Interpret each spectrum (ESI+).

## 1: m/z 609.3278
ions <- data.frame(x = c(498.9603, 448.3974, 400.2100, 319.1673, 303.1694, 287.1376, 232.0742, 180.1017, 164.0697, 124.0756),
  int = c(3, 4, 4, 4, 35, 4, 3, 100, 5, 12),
  label = c(NA, NA, NA, NA, "C17H23N2O3+", "C16H19N2O3+", NA, "C10H14NO2+", "C9H10NO2+", "C7H10NO+"))
Annotation: Ion C33H45N4O7+, likely [M+H]+ of C33H44N4O7; structure open. Class: Tetrapyrroles and derivatives. Estimated probability 0.85. tR 257 s.
Structure candidates for C33H44N4O7 [M+H]+, most likely first: CCC1=C(C)C(Cc2[nH]c(Cc3[nH]c(CC4NC(=O)C(C)=C4CCO)c(C)c3CCC(=O)O)c(CCC(=O)O)c2C)NC1=O (0.30) | CC=C1C(=O)NC(Cc2[nH]c(Cc3[nH]c(=CC4NC(=O)C(C)C4CC)c(=CO)c3CCC(=O)O)c(CCC(=O)O)c2C)C1C (0.04) | CCC1C(=O)NC(Cc2[nH]c(Cc3[nH]c(C=C4NC(=O)C(C)C4CC)c(C)c3CCC(=O)O)c(CCC(=O)O)c2C)C1=CO (0.04) | something else (0.62)

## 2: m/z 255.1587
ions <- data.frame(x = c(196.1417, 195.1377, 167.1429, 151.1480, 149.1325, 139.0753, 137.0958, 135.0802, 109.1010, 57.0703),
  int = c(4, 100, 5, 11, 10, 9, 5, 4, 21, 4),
  label = c(NA, "C12H19O2+", "C11H19O+", "C11H19+", "C11H17+", "C8H11O2+", "C9H13O+", "C9H11O+", "C8H13+", NA))
Annotation: Ion C14H23O4+, likely [M+H]+ of C14H22O4; structure open. Estimated probability 0.90. tR 288 s.

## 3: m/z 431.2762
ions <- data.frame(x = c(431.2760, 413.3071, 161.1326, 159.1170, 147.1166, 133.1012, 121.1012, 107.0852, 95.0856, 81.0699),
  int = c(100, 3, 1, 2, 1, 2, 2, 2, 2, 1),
  label = c("C24H40NaO5+ (precursor)", NA, "C12H17+", "C12H15+", "C11H15+", "C10H13+", "C9H13+", "C8H11+", "C7H11+", "C6H9+"))
Annotation: Ion C24H40NaO5+, likely [M+Na]+ of C24H40O5; structure open. Class: Steroids and steroid derivatives. A better scan would help confirm this. Estimated probability 0.80. tR 277 s.
Structure candidates for C24H40O5 [M+Na]+, most likely first: cholic acid, CC(CCC(=O)O)C1CCC2C3C(O)CC4CC(O)CCC4(C)C3CC(O)C12C (0.18) | CC(C(=O)OCCO)C1CCC2C3C(O)CC4CC(O)CCC4(C)C3CCC12C (0.04) | 3alpha,11beta,12beta-Trihydroxy-5beta-cholan-24-oic Acid, CC(CCC(=O)O)C1CCC2C3CCC4CC(O)CCC4(C)C3C(O)C(O)C12C (0.03) | 6a,12a-Dihydroxylithocholic acid, CC(CCC(=O)O)C1CCC2C3CC(O)C4CC(O)CCC4(C)C3CC(O)C12C (0.03) | 1,3,12-Trihydroxycholan-24-oic acid, CC(CCC(=O)O)C1CCC2C3CCC4CC(O)CC(O)C4(C)C3CC(O)C12C (0.03) | something else (0.69)

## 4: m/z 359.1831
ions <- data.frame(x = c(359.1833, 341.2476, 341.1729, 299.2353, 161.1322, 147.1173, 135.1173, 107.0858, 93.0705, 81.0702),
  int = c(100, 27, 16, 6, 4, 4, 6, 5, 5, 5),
  label = c("C19H28NaO5+ (precursor)", NA, "C19H26NaO4+", NA, "C12H17+", "C11H15+", "C10H15+", "C8H11+", "C7H9+", "C6H9+"))
Annotation: Ion C19H28NaO5+, likely [M+Na]+ of C19H28O5; structure open. Estimated probability 0.90. tR 296 s.

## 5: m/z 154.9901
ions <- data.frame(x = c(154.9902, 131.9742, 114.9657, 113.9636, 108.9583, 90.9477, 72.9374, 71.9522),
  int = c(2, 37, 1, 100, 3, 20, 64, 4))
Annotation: Likely inorganic or metal-containing ion. Estimated probability 0.80. tR 296 s.

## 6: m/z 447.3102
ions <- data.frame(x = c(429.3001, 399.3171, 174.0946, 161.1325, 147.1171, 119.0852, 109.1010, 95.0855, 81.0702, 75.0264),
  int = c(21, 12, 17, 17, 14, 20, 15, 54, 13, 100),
  label = c("C27H41O4+", NA, NA, "C12H17+", "C11H15+", "C9H11+", "C8H13+", "C7H11+", "C6H9+", NA))
Annotation: Best ion formula, uncertain: C27H43O5+. Estimated probability 0.70. tR 280 s.

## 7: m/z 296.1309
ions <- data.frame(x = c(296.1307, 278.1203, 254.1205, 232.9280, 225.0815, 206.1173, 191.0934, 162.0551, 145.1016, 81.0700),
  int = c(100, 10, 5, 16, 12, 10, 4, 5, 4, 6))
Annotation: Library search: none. Formula: undetermined. Mass differences fit H2O to 278.1203, C2H2O to 254.1205. Small ions: 145.1016 C11H13+, 81.0700 C6H9+. tR 290 s.

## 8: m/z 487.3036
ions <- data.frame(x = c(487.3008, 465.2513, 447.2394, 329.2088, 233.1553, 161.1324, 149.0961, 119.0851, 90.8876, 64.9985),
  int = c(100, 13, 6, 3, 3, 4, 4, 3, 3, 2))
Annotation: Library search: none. Formula: undetermined. Small ions: 161.1324 C12H17+, 149.0961 C10H13O+, 119.0851 C9H11+. tR 274 s.

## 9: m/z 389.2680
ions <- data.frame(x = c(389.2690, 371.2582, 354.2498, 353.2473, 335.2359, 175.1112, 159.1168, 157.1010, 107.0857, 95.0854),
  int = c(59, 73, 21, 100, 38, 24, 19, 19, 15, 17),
  label = c("C24H37O4+ (precursor)", "C24H35O3+", NA, "C24H33O2+", "C24H31O+", "C12H15O+", "C12H15+", "C12H13+", "C8H11+", "C7H11+"))
Annotation: [M+H-2H2O]+ of C24H40O6; probably CC(CCC(=O)O)C1CCC2C3C(O)C(O)C4CC(O)CCC4(C)C3CC(O)C12C or a near isomer. Class: Steroids and steroid derivatives. Estimated probability 0.82. tR 261 s.
Structure candidates, most likely first: 3beta,7alpha,12alpha-Trihydroxychol-5-en-24-oic Acid, CC(CCC(=O)O)C1CCC2C3C(O)C=C4CC(O)CCC4(C)C3CC(O)C12C as [M+H-H2O]+ (0.11) | CC(CCC(=O)O)C1CCC2C3C(O)C(O)C4CC(O)CCC4(C)C3CC(O)C12C as [M+H-2H2O]+ (0.05) | CC(CCC(=O)O)C1CCC2C3C(=O)C(O)C4CC(O)CCC4(C)C3CCC12C as [M+H-H2O]+ (0.04) | something else (0.80)

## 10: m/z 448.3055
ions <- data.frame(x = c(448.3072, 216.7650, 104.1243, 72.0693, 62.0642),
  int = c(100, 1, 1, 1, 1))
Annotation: Best ion formula, uncertain: C26H42NO5+. tR 265 s.

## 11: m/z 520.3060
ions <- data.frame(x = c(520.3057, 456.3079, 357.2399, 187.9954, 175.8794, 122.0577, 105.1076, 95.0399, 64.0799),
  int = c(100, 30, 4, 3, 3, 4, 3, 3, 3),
  label = c("C27H47NNaO5S+ (precursor)", "C26H43NNaO4+", "C21H34NaO3+", NA, NA, "C5H9NNaO+", NA, NA, NA))
Annotation: Best ion formula, uncertain: C27H47NNaO5S+. Estimated probability 0.69. tR 261 s.
Structure candidates for C27H47NO5S [M+Na]+, most likely first: CC(CCC(=O)NCCS(C)=O)C1CCC2C3C(O)CC4CC(O)CCC4(C)C3CC(O)C12C (0.13) | something else (0.87)

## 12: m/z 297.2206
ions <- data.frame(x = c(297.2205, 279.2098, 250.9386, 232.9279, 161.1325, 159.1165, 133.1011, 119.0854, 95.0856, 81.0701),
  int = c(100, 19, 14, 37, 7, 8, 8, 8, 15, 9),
  label = c("C21H29O+ (precursor)", "C21H27+", NA, NA, "C12H17+", "C12H15+", "C10H13+", "C9H11+", "C7H11+", "C6H9+"))
Annotation: Composition C21H29O+; not identified further. Class: Steroids and steroid derivatives. Estimated probability 0.92. tR 262 s.
Structure candidates, most likely first: CC(=O)C1CCC2C3C=C=C4CC(O)CCC4(C)C3CCC12C as [M+H-H2O]+ (0.08) | CC(=O)C1CCC2C3C=CC4=CC=CCC4(C)C3CCC12C as [M+H]+ (0.04) | something else (0.88)

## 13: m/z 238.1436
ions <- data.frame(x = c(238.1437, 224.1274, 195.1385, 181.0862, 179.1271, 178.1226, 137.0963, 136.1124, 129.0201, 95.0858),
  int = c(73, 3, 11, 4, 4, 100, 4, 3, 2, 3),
  label = c("C13H20NO3+ (precursor)", NA, "C12H19O2+", NA, NA, "C11H16NO+", NA, NA, NA, NA))
Annotation: Best ion formula, uncertain: C13H20NO3+. Estimated probability 0.63. tR 279 s.

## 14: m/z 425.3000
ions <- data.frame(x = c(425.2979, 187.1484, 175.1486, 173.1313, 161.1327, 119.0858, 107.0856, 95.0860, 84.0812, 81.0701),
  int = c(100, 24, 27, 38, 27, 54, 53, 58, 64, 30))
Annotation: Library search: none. Ranked ion formulas (unconfirmed): C23H41N2O5+ (82% of fragment height). Top candidate: [M+H]+ of C23H40N2O5. Assuming C23H41N2O5+: fragments: 187.1484 C14H19+, 175.1486 C13H19+, 161.1327 C12H17+, 119.0858 C9H11+, 107.0856 C8H11+, 95.0860 C7H11+, 84.0812 C5H10N+, 81.0701 C6H9+. tR 261 s.

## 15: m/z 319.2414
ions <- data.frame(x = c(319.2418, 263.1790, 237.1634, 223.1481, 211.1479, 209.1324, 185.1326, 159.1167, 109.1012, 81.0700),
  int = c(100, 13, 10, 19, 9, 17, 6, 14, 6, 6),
  label = c("C24H31+ (precursor)", "C20H23+", "C18H21+", "C17H19+", "C16H19+", "C16H17+", "C14H17+", "C12H15+", "C8H13+", "C6H9+"))
Annotation: Best ion formula, uncertain: C24H31+. A better scan would help confirm this. Estimated probability 0.68. tR 270 s.

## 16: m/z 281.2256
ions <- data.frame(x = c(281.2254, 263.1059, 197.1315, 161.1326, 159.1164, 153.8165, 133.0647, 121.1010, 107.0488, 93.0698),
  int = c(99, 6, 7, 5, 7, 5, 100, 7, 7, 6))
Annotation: Composition C21H29+; not identified further. A better scan would help confirm this. tR 251 s.

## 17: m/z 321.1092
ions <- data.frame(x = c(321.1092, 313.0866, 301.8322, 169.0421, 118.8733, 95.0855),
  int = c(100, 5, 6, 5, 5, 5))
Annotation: Best ion formula, uncertain: C18H18NaO4+. A better scan would help confirm this. tR 250 s.

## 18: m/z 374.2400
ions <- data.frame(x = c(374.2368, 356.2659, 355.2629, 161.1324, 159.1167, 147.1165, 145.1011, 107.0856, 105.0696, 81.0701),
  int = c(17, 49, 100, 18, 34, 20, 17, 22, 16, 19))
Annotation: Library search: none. Formula: undetermined. Small ions: 161.1324 C12H17+, 159.1167 C12H15+, 147.1165 C11H15+, 145.1011 C11H13+, 107.0856 C8H11+, 105.0696 C8H9+, 81.0701 C6H9+. tR 262 s.

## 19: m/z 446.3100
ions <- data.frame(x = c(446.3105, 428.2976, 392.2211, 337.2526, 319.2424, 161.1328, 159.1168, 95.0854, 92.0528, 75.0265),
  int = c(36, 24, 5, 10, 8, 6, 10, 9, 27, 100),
  label = c("C27H44NO2S+ (precursor)", "C27H42NOS+", NA, "C24H33O+", "C24H31+", "C12H17+", "C12H15+", "C7H11+", "C3H10NS+", "C3H7S+"))
Annotation: Best ion formula, uncertain: C27H44NO2S+. Estimated probability 0.72. tR 286 s.
Structure candidates, most likely first: CSCCNC(=O)CCC(C)C1CCC2C3C(O)C(O)C4CC(O)CCC4(C)C3CCC12C as [M+H-2H2O]+ (0.17) | CSCCNC(=O)CCC(C)C1CCC2C3C(O)CC4CC(=O)CCC4(C)C3CCC12C as [M+H-H2O]+ (in silico) (0.06) | something else (0.77)

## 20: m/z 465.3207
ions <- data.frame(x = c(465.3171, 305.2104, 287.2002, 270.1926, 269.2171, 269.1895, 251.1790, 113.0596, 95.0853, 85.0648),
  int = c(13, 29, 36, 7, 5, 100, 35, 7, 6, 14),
  label = c("C27H45O6+ (precursor)", "C19H29O3+", "C19H27O2+", NA, NA, NA, "C19H23+", "C6H9O2+", "C7H11+", "C5H9O+"))
Annotation: Ion C27H45O6+, likely [M+H]+ of C27H44O6; structure open. Class: Steroids and steroid derivatives. Estimated probability 0.95. tR 290 s.
Structure candidates for C27H44O6 [M+H]+, most likely first: atroviolacegenin, CC1C2C(CC3C4CC(O)C5CC(O)C(O)CC5(C)C4CCC32C)OC12CCC(CO)CO2 (0.30) | something else (0.70)

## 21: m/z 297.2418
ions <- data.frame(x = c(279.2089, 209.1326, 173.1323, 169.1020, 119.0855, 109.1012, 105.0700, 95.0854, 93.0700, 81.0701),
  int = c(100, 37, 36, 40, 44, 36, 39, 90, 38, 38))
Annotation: Composition C18H33O3+; not identified further. tR 280 s.

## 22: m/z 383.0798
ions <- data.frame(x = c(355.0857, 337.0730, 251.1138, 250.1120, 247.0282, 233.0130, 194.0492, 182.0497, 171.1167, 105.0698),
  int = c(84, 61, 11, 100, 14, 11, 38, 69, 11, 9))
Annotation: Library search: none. Formula: undetermined. Mass differences fit CO to 355.0857. Small ions: 171.1167 C13H15+, 105.0698 C8H9+. tR 257 s.

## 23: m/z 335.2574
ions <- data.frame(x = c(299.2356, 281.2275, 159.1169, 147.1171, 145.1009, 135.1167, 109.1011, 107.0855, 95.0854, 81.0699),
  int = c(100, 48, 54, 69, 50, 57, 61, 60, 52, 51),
  label = c("C21H31O+", "C21H29+", "C12H15+", "C11H15+", "C11H13+", "C10H15+", "C8H13+", "C8H11+", "C7H11+", "C6H9+"))
Annotation: Tentatively 11-Keto-pregnanediol, CC(O)C1CCC2C3CCC4CC(O)CCC4(C)C3C(=O)CC12C or a related isomer (C21H34O3, [M+H]+). Class: Steroids and steroid derivatives. Estimated probability 0.63. tR 297 s.
Structure candidates for C21H34O3 [M+H]+, most likely first: 11-Keto-pregnanediol, CC(O)C1CCC2C3CCC4CC(O)CCC4(C)C3C(=O)CC12C (0.11) | something else (0.89)

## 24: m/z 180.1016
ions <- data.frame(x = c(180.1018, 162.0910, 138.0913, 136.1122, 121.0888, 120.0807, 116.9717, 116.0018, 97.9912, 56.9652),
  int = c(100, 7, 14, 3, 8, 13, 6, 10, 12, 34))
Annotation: Composition C10H14NO2+; not identified further. May be an in-source fragment. tR 258 s.

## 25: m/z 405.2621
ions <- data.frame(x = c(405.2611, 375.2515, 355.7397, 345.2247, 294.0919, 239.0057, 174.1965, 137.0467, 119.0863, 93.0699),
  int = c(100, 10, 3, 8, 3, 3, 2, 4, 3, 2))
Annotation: Best ion formula, uncertain: C24H37O5+. A better scan would help confirm this. tR 285 s.

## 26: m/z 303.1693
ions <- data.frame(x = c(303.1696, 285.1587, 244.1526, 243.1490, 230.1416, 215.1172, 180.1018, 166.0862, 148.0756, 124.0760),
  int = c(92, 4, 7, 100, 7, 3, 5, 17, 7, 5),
  label = c("C17H23N2O3+ (precursor)", NA, NA, "C15H19N2O+", NA, NA, "C10H14NO2+", "C9H12NO2+", "C9H10NO+", "C7H10NO+"))
Annotation: Tentatively CCC1=C(C)C(=O)NC1=Cc1[nH]c(C)c(CCC(=O)O)c1C or a related isomer (C17H22N2O3, [M+H]+). Class: Tetrapyrroles and derivatives. Estimated probability 0.52. tR 274 s.
Structure candidates for C17H22N2O3 [M+H]+, most likely first: CCC1=C(C)C(=O)NC1=Cc1[nH]c(C)c(CCC(=O)O)c1C (0.29) | CCC1=C(CC)C(=Cc2[nH]cc(CCC(=O)O)c2C)NC1=O (0.05) | CCC1=C(C)C(=O)NC1=Cc1cc(C)c(CCCC(=O)O)[nH]1 (0.04) | something else (0.62)

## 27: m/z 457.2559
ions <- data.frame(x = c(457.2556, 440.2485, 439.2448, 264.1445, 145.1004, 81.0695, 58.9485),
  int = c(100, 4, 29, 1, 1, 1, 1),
  label = c("C25H38NaO6+ (precursor)", NA, "C25H36NaO5+", NA, NA, NA, NA))
Annotation: Composition C25H38NaO6+; not identified further. A better scan would help confirm this. Estimated probability 0.93. tR 252 s.

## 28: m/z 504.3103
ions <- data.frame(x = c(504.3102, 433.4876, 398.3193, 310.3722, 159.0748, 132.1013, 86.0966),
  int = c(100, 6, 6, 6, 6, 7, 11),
  label = c("C27H47NNaO4S+ (precursor)", NA, NA, NA, NA, "C6H14NO2+", "C5H12N+"))
Annotation: Best ion formula, uncertain: C27H47NNaO4S+. A better scan would help confirm this. Estimated probability 0.64. tR 287 s.

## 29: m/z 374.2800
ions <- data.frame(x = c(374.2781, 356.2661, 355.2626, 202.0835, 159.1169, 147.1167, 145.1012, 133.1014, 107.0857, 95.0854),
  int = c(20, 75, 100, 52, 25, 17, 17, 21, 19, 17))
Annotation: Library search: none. Formula: undetermined. Small ions: 159.1169 C12H15+, 147.1167 C11H15+, 145.1012 C11H13+, 133.1014 C10H13+, 107.0857 C8H11+, 95.0854 C7H11+. tR 258 s.

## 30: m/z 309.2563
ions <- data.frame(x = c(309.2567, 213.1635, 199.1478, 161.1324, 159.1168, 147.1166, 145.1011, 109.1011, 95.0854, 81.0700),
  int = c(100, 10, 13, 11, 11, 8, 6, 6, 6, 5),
  label = c("C23H33+ (precursor)", "C16H21+", "C15H19+", "C12H17+", "C12H15+", "C11H15+", "C11H13+", "C8H13+", "C7H11+", "C6H9+"))
Annotation: Best ion formula, uncertain: C23H33+. This ion alone may not settle the call. Estimated probability 0.80. tR 272 s.

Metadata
Species: Rattus
Instrument: Q Exactive
Preparation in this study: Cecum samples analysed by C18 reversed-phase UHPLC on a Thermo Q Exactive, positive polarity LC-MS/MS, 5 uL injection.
Material: cecum
Method: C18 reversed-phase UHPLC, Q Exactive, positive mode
Study: SEED - Rat Cecum
